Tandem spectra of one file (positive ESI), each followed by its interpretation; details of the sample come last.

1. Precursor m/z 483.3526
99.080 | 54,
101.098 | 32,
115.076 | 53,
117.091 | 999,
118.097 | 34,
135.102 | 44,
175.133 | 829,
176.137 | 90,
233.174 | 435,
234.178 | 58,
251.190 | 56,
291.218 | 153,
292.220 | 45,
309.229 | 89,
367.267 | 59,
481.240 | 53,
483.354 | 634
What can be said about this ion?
[M+H]+ of C24H50O9; best candidate, uncertain: PPG (8), CC(O)COC(C)COC(C)COC(C)COC(C)COC(C)COC(C)COC(C)CO. Class: Organooxygen compounds. (p = 0.60). Elutes at 4.6 min.
Fragment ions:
- 99.080 = C6H11O+
- 115.076 = C6H11O2+
- 117.091 = C6H13O2+
- 135.102 = C6H15O3+
- 175.133 = C9H19O3+
- 233.174 = C12H25O4+
- 291.218 = C15H31O5+ loss of C9H20O4
- 309.229 = C15H33O6+ loss of C9H18O3
- 367.267 = C18H39O7+ loss of C6H12O2
- 483.354 = C24H51O9+ precursor
Ranked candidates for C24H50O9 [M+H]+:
- PPG (8), CC(O)COC(C)COC(C)COC(C)COC(C)COC(C)COC(C)COC(C)CO 60%
- CC(O)COC(C)COC(C)COC(C)COCC(C)OCC(C)OCC(C)OCC(C)O 6%
- OCCCOCCCOCCCOCCCOCCCOCCCOCCCOCCCO 6%
- not listed 28%

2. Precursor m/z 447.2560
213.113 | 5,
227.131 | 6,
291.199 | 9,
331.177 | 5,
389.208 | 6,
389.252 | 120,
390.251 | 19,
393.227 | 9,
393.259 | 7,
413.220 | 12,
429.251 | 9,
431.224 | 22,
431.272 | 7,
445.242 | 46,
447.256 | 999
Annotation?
Ion C20H40NaO9+, likely [M+Na]+ of C20H40O9; structure open. Class: Carboxylic acids and derivatives. This scan alone may not settle the call. (p = 0.92). Elutes at 4.0 min.
Fragment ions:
- 213.113 = C11H17O4+
- 431.224 = C19H36NaO9+ loss of CH4
- 447.256 = C20H40NaO9+ precursor
Ranked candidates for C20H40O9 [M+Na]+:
- CC(O)COC(C)COC(C)COC(C)COC(C)COC(C)COCC(=O)O (in silico) 12%
- CC(CO)OCC(C)OCC(C)OCC(C)OCC(C)OCC(C)OCC(=O)O (in silico) 4%
- not listed 84%

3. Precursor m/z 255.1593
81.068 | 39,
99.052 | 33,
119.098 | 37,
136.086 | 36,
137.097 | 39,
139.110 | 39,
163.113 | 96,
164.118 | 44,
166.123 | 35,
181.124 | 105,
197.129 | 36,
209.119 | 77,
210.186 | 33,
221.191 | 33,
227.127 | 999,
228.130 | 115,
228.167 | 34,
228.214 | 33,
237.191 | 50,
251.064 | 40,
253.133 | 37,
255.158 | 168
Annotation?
Ion C14H23O4+, likely [M+H]+ of C14H22O4; structure open. This scan alone may not settle the call. (p = 0.93). Elutes at 5.1 min.
Fragment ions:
- 227.127 = C12H19O4+ loss of C2H4
- 255.158 = C14H23O4+ precursor

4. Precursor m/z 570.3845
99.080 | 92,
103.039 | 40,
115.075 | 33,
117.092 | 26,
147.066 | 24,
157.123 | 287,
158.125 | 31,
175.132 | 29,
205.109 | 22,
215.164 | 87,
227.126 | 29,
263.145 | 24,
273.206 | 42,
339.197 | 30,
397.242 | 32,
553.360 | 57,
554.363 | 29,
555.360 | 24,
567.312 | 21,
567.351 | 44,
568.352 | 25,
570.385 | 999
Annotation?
Ion formula probably C27H56NO11+. (p = 0.57). Elutes at 5.3 min.
Fragment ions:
- 99.080 = C6H11O+
- 103.039 = C4H7O3+
- 115.075 = C6H11O2+
- 117.092 = C6H13O2+
- 147.066 = C6H11O4+
- 157.123 = C9H17O2+
- 175.132 = C9H19O3+
- 215.164 = C12H23O3+
- 227.126 = C12H19O4+
- 273.206 = C15H29O4+
- 397.242 = C18H37O9+ loss of C9H19NO2
- 553.360 = C27H53O11+ loss of NH3
- 570.385 = C27H56NO11+ precursor

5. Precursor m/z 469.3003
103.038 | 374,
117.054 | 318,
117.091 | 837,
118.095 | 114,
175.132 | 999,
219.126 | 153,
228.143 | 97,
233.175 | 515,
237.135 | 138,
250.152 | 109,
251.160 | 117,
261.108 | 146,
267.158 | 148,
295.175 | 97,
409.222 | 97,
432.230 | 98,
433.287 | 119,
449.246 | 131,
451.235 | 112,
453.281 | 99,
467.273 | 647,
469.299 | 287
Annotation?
Ion formula probably C22H45O10+. (p = 0.78). Elutes at 4.1 min.
Fragment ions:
- 103.038 = C4H7O3+
- 117.054 = C5H9O3+
- 117.091 = C6H13O2+
- 175.132 = C9H19O3+
- 233.175 = C12H25O4+
- 295.175 = C13H27O7+ loss of C9H18O3
- 469.299 = C22H45O10+ precursor

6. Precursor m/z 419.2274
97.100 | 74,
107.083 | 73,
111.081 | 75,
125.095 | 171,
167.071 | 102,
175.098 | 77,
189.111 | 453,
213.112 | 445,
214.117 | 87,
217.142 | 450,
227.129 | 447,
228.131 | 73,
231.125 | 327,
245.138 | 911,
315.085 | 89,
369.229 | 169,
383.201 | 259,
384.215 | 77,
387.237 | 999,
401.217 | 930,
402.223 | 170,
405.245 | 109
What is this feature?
Composition C20H35O9+; not identified further. (p = 1.00). Elutes at 4.3 min.
Fragment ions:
- 97.100 = C7H13+
- 111.081 = C7H11O+
- 125.095 = C8H13O+
- 167.071 = C9H11O3+
- 189.111 = C9H17O4+
- 213.112 = C11H17O4+
- 217.142 = C11H21O4+
- 227.129 = C12H19O4+ loss of C8H16O5
- 245.138 = C12H21O5+ loss of C8H14O4
- 401.217 = C20H33O8+ loss of H2O

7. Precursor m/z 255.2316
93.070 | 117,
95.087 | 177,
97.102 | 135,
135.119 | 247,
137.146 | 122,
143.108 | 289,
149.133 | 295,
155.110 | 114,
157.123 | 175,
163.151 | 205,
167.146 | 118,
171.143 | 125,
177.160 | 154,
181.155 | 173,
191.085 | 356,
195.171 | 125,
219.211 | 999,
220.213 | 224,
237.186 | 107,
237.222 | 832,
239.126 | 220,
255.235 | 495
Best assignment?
Composition C16H31O2+; not identified further. Elutes at 6.0 min.

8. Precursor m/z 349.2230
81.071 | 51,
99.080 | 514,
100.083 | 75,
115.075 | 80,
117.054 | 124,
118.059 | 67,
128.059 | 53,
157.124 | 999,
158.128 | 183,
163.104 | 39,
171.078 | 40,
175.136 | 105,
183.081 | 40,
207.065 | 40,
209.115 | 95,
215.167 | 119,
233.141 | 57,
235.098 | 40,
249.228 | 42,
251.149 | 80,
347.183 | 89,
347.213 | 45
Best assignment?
Ion formula probably C17H33O7+. Another ion of the same compound would help confirm this. Elutes at 4.5 min.

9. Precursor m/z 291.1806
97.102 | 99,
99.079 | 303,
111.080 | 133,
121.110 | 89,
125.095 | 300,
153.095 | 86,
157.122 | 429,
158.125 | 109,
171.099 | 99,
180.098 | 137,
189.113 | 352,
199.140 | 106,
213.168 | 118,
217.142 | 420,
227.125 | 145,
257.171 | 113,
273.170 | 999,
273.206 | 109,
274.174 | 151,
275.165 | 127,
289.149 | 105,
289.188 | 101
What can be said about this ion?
Composition C14H27O6+; not identified further. This scan alone may not settle the call. (p = 0.93). Elutes at 4.1 min.
Fragment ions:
- 97.102 = C7H13+ loss of C7H14O6
- 111.080 = C7H11O+ loss of C7H16O5
- 125.095 = C8H13O+ loss of C6H14O5
- 157.122 = C9H17O2+ loss of C5H10O4
- 189.113 = C9H17O4+ loss of C5H10O2
- 217.142 = C11H21O4+ loss of C3H6O2
- 273.170 = C14H25O5+ loss of H2O

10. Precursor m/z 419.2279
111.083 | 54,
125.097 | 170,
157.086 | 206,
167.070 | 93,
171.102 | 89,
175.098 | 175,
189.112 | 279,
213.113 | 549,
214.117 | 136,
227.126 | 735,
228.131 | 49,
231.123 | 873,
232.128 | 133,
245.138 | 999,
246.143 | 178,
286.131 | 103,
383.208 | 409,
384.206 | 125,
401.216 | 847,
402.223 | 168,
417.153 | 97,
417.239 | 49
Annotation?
Ion formula probably C20H35O9+. Elutes at 4.2 min.
Fragment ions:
- 125.097 = C8H13O+
- 157.086 = C8H13O3+
- 167.070 = C9H11O3+
- 171.102 = C9H15O3+
- 189.112 = C9H17O4+
- 213.113 = C11H17O4+
- 227.126 = C12H19O4+ loss of C8H16O5
- 231.123 = C11H19O5+ loss of C9H16O4
- 245.138 = C12H21O5+ loss of C8H14O4
- 383.208 = C20H31O7+ loss of 2 H2O
- 401.216 = C20H33O8+ loss of H2O
- 402.223 = C20H34O8+•

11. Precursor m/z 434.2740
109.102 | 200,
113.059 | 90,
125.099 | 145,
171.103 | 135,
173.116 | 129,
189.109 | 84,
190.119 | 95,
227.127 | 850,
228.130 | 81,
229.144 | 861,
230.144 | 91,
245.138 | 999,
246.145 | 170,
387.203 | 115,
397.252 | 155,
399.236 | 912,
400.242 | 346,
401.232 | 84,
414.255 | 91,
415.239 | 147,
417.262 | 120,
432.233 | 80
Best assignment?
Ion formula probably C21H40NO8+. Elutes at 4.8 min.
Fragment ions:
- 109.102 = C8H13+
- 113.059 = C6H9O2+
- 171.103 = C9H15O3+
- 173.116 = C9H17O3+
- 227.127 = C12H19O4+
- 229.144 = C12H21O4+
- 245.138 = C12H21O5+ loss of C9H19NO3
- 399.236 = C21H35O7+ loss of H2O + NH3

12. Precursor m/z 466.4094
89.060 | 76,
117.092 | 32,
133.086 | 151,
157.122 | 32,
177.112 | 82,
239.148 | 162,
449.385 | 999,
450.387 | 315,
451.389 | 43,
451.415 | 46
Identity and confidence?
Tentatively CCCCCCCCCCCCCCCOCCOCCOCCOCCOCCO or a related isomer (C25H52O6, [M+NH4]+). (p = 0.56). Elutes at 8.0 min.
Fragment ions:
- 239.148 = C10H23O6+
- 449.385 = C25H53O6+ loss of NH3
Ranked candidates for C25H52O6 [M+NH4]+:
- CCCCCCCCCCCCCCCOCCOCCOCCOCCOCCO 56%
- not listed 44%

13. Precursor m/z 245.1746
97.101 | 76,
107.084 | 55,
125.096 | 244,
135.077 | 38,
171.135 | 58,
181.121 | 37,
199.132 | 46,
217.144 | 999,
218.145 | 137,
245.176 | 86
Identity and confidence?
[M+H]+ of C13H24O4, probably Diethyl azelate, CCOC(=O)CCCCCCCC(=O)OCC. (p = 0.81). Elutes at 5.8 min.
Fragment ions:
- 97.101 = C7H13+ loss of C6H12O4
- 125.096 = C8H13O+ loss of C5H12O3
- 199.132 = C11H19O3+ loss of C2H6O
- 217.144 = C11H21O4+ loss of C2H4
- 245.176 = C13H25O4+ precursor
Ranked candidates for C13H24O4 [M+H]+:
- Diethyl azelate, CCOC(=O)CCCCCCCC(=O)OCC 81%
- not listed 19%

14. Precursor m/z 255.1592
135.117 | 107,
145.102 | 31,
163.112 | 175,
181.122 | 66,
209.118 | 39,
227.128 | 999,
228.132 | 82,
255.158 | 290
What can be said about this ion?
Ion C14H23O4+, likely [M+H]+ of C14H22O4; structure open. This scan alone may not settle the call. (p = 0.93). Elutes at 5.1 min.
Fragment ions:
- 135.117 = C10H15+ loss of C4H8O4
- 163.112 = C11H15O+ loss of C3H8O3
- 181.122 = C11H17O2+ loss of C3H6O2
- 227.128 = C12H19O4+ loss of C2H4
- 255.158 = C14H23O4+ precursor

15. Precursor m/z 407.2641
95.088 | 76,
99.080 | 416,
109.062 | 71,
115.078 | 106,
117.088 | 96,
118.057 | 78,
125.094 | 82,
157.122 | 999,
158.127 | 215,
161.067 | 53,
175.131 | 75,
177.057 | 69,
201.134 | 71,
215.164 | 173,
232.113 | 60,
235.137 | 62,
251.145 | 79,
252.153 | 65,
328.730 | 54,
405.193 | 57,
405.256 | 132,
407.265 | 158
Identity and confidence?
Ion C20H39O8+, likely [M+H]+ of C20H38O8; structure open. This scan alone may not settle the call. (p = 0.82). Elutes at 4.9 min.
Fragment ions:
- 99.080 = C6H11O+
- 157.122 = C9H17O2+
- 215.164 = C12H23O3+ loss of C8H16O5
- 407.265 = C20H39O8+ precursor

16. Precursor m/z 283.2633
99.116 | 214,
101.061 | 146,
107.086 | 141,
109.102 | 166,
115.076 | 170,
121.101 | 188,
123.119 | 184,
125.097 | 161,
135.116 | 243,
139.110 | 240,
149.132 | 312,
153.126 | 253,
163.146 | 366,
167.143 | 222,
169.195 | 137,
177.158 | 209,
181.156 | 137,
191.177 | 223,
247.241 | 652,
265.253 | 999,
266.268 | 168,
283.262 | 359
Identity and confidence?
Ion C18H35O2+, likely [M+H]+ of C18H34O2; structure open. (p = 0.87). Elutes at 6.7 min.
Fragment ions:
- 99.116 = C7H15+ loss of C11H20O2
- 107.086 = C8H11+ loss of C10H24O2
- 109.102 = C8H13+ loss of C10H22O2
- 115.076 = C6H11O2+ loss of C12H24
- 121.101 = C9H13+ loss of C9H22O2
- 125.097 = C8H13O+ loss of C10H22O
- 135.116 = C10H15+ loss of C8H20O2
- 149.132 = C11H17+ loss of C7H18O2
- 153.126 = C10H17O+ loss of C8H18O
- 167.143 = C11H19O+ loss of C7H16O
- 169.195 = C12H25+ loss of C6H10O2
- 247.241 = C18H31+ loss of 2 H2O
- 265.253 = C18H33O+ loss of H2O
- 283.262 = C18H35O2+ precursor

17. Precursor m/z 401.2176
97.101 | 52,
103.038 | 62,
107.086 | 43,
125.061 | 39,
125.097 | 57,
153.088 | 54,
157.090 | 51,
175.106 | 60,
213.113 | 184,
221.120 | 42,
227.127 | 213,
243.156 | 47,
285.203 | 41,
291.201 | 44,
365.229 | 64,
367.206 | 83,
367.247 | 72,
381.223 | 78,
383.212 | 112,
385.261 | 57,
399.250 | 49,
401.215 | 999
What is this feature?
Ion formula probably C20H33O8+. Another ion of the same compound would help confirm this. Elutes at 4.3 min.

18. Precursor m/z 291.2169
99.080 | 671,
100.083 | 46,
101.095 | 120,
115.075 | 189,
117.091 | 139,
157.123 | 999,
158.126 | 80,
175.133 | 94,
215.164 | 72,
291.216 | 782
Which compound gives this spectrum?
Ion C15H31O5+, likely [M+H]+ of C15H30O5; structure open. (p = 0.88). Elutes at 4.3 min.
Fragment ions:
- 99.080 = C6H11O+ loss of C9H20O4
- 101.095 = C6H13O+ loss of C9H18O4
- 115.075 = C6H11O2+ loss of C9H20O3
- 117.091 = C6H13O2+ loss of C9H18O3
- 157.123 = C9H17O2+ loss of C6H14O3
- 175.133 = C9H19O3+ loss of C6H12O2
- 215.164 = C12H23O3+ loss of C3H8O2
- 291.216 = C15H31O5+ precursor
Ranked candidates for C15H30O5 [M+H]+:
- C=CCOCC(C)OCC(C)OCC(C)OCC(C)O 30%
- C=CCOCC(CC)(CO)COCC(CC)(CO)CO 10%
- 2-[2-[2-(2-prop-2-enoxypropoxy)propoxy]propoxy]propan-1-ol, C=CCOC(C)COC(C)COC(C)COC(C)CO 6%
- not listed 54%

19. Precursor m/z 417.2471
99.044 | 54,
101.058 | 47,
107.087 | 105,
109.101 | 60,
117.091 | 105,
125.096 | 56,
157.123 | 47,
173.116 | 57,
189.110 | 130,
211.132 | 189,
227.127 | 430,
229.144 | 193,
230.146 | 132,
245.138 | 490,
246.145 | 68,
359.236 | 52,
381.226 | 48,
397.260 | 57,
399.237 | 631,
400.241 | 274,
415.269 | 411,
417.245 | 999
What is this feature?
Ion formula probably C21H37O8+. Another ion of the same compound would help confirm this. (p = 0.67). Elutes at 4.8 min.
Fragment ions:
- 99.044 = C5H7O2+
- 101.058 = C5H9O2+
- 109.101 = C8H13+
- 117.091 = C6H13O2+
- 125.096 = C8H13O+
- 157.123 = C9H17O2+
- 211.132 = C12H19O3+
- 227.127 = C12H19O4+ loss of C9H18O4
- 229.144 = C12H21O4+ loss of C9H16O4
- 245.138 = C12H21O5+ loss of C9H16O3
- 381.226 = C21H33O6+ loss of 2 H2O
- 399.237 = C21H35O7+ loss of H2O
- 417.245 = C21H37O8+ precursor

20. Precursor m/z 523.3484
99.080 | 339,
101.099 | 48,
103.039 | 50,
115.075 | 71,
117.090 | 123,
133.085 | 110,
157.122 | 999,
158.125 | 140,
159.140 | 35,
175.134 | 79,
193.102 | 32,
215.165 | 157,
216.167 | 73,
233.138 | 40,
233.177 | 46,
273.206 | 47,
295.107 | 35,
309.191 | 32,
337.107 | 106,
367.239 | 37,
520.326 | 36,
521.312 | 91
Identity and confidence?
Ion C26H51O10+, likely [M+H]+ of C26H50O10; structure open. (p = 0.88). Elutes at 5.6 min.
Fragment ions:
- 99.080 = C6H11O+
- 103.039 = C4H7O3+
- 115.075 = C6H11O2+
- 117.090 = C6H13O2+
- 133.085 = C6H13O3+
- 157.122 = C9H17O2+
- 175.134 = C9H19O3+
- 215.165 = C12H23O3+
- 233.138 = C11H21O5+
- 273.206 = C15H29O4+

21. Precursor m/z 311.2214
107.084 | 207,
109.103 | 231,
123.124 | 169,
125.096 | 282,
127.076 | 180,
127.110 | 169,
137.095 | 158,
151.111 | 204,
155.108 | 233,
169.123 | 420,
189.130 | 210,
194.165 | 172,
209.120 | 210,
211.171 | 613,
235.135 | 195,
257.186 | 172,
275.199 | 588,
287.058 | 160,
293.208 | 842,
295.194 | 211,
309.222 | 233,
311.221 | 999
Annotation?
Ion C18H31O4+, likely [M+H]+ of C18H30O4; structure open. Elutes at 3.9 min.

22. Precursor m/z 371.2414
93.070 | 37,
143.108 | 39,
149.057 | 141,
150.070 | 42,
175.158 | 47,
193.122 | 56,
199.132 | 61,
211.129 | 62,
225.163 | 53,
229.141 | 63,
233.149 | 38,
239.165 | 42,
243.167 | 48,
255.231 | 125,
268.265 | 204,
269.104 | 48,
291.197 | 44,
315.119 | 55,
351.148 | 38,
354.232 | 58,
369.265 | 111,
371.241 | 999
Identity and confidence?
Low-mass fragments fit 93.070 C7H9+. Formula: undetermined. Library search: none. Elutes at 5.7 min.

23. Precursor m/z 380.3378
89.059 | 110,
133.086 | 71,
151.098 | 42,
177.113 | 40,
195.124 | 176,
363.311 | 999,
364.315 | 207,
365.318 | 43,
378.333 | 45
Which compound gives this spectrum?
Likely 3,6,9,12-Tetraoxatetracosan-1-ol, CCCCCCCCCCCCOCCOCCOCCOCCO or a close isomer (C20H42O5, [M+NH4]+). This scan alone may not settle the call. (p = 0.79). Elutes at 6.9 min.
Fragment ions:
- 363.311 = C20H43O5+ loss of NH3
Ranked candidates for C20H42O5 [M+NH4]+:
- 3,6,9,12-Tetraoxatetracosan-1-ol, CCCCCCCCCCCCOCCOCCOCCOCCO 79%
- not listed 21%

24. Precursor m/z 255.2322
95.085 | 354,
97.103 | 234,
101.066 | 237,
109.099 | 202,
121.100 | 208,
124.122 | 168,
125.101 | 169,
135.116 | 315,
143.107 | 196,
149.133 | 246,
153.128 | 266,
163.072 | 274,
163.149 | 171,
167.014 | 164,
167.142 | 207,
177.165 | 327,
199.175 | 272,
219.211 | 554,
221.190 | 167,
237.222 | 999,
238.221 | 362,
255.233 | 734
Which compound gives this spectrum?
Composition C16H31O2+; not identified further. Much of the strong signal is not assigned to this ion. Elutes at 6.0 min.

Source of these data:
Source given for the study: Homo sapiens
MS platform: maXis
Preparation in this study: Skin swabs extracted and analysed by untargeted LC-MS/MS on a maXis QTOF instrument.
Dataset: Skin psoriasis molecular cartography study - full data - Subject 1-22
Keywords: Skin, Psoriasis
